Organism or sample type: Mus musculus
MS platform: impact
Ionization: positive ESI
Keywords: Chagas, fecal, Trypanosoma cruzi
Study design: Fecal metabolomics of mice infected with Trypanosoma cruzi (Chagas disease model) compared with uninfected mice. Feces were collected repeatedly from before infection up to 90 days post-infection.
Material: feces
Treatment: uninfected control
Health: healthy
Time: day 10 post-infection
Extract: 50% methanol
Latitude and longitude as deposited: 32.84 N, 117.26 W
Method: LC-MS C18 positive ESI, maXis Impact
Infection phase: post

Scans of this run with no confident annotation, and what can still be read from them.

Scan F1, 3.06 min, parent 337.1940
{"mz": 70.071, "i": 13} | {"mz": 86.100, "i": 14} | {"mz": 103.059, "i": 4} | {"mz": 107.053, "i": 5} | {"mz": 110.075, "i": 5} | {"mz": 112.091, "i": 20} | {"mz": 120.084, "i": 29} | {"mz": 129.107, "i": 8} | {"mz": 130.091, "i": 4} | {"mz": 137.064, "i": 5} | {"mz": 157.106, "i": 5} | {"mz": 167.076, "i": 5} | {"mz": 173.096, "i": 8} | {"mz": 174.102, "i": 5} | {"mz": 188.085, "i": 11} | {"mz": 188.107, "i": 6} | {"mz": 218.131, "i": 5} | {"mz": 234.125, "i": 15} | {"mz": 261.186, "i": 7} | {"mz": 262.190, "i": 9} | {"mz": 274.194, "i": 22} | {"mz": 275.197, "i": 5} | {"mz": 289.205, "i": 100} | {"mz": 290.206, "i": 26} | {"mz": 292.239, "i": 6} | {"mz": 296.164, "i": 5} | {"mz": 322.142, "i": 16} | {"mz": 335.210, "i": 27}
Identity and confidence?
Reads as calcium adduct ion (CaC14H35NO3S+). (p = 0.59)

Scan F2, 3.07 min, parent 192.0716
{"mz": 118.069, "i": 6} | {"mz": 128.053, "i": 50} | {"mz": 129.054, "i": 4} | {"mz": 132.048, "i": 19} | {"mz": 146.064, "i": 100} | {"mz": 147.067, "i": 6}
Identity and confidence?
Ion C7H14NO3S+, likely [M+H]+ of C7H13NO3S; structure open. This scan alone may not settle the call. (p = 0.77).
Candidates for C7H13NO3S [M+H]+, with the chance of each: N-acetyl-dl-methionine, CSCCC(NC(C)=O)C(=O)O (37%) | CC(=O)CNC(CCS)C(=O)O (3%) | other (60%)

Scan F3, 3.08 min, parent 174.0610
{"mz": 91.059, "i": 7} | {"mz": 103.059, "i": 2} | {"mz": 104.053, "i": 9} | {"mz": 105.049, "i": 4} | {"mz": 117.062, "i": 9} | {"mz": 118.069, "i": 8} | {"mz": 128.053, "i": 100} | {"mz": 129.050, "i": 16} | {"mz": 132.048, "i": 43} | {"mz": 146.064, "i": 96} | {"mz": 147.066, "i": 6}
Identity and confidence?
Best ion formula, uncertain: C7H12NO2S+. (p = 0.51).
Candidates for C7H13NO3S [M+H-H2O]+, with the chance of each: N-acetyl-dl-methionine, CSCCC(NC(C)=O)C(=O)O (21%) | other (79%)

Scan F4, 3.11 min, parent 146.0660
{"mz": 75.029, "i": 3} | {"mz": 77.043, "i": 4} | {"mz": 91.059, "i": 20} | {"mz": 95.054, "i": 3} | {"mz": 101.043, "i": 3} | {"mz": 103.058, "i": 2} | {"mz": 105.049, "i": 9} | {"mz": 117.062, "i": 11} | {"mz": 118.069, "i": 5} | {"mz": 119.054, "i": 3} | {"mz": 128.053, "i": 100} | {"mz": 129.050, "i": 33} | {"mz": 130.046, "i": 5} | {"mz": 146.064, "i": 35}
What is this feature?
Ion C6H12NOS+, likely [M+H]+ of C6H11NOS; structure open. (p = 0.88)

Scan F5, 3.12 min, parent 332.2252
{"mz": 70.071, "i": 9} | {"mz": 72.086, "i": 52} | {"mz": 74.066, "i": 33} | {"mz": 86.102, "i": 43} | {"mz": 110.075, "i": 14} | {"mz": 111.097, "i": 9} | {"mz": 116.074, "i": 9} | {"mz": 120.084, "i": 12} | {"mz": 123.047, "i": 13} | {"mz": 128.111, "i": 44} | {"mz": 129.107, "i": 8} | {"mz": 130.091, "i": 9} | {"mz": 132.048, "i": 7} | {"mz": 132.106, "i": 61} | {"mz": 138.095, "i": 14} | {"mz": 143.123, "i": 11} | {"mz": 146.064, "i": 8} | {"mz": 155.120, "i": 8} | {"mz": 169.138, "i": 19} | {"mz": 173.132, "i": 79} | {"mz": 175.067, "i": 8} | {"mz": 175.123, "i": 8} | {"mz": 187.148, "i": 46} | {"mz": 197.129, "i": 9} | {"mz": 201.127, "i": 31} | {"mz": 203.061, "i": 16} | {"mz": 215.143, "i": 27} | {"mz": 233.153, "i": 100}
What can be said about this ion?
Best ion formula, uncertain: C20H30NO3+. This spectrum alone may not be enough to confirm it. Some main peaks are unassigned, so the spectrum may be mixed.

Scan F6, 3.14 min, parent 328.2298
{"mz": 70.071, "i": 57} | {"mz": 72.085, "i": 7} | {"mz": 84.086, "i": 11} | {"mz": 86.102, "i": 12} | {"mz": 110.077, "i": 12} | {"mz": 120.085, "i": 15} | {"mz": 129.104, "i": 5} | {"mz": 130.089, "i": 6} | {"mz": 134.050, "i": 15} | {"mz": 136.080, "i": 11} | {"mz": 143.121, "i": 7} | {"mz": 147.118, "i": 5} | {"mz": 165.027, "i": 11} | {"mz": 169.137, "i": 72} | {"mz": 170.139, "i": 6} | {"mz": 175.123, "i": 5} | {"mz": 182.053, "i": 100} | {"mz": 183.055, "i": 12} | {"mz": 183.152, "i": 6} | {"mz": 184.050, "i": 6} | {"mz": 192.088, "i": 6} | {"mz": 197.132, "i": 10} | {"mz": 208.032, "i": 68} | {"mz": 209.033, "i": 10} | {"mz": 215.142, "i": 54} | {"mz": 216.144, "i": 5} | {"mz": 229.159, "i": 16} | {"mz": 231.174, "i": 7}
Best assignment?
Best ion formula, uncertain: C21H30NO2+. This spectrum alone may not be enough to confirm it. Some main peaks are unassigned, so the spectrum may be mixed.

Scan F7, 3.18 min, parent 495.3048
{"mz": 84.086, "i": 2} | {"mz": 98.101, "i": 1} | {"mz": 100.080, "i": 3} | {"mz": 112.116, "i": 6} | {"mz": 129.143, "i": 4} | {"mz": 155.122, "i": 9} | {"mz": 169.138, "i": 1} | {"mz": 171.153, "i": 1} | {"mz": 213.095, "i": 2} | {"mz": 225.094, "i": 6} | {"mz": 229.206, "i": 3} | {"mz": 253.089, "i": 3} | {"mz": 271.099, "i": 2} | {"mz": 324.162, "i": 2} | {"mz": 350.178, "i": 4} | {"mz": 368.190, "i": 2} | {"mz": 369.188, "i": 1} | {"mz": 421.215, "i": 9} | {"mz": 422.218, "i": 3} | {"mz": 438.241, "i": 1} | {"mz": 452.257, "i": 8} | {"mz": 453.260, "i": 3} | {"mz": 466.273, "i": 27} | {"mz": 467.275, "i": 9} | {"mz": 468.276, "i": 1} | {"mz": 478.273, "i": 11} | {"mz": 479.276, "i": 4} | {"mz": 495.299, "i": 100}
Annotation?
Ion C28H39N4O4+, likely [M+H]+ of C28H38N4O4; structure open. Class: Macrolactams. (p = 0.77).
Candidates for C28H38N4O4 [M+H]+, with the chance of each: O=C1CC2NCCCNCCCCN(CCCN1)C(=O)CCc1ccc(O)c(c1)Oc1ccc2cc1 (in silico) (17%) | other (83%)

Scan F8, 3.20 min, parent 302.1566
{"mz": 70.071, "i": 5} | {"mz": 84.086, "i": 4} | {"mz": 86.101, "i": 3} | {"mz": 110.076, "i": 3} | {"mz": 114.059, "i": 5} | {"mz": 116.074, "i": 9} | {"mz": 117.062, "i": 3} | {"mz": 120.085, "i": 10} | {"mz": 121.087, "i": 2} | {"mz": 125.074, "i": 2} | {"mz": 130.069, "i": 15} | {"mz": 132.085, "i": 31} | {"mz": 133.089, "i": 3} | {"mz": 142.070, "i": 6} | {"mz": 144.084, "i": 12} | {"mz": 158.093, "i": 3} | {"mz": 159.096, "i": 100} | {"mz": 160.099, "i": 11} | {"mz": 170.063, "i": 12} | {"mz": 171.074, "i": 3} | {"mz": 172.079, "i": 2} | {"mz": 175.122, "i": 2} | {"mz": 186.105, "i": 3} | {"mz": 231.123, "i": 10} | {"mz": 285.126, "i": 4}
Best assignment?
Ranked ion formulas (unconfirmed): C13H24N3O3S+, score 0.17.
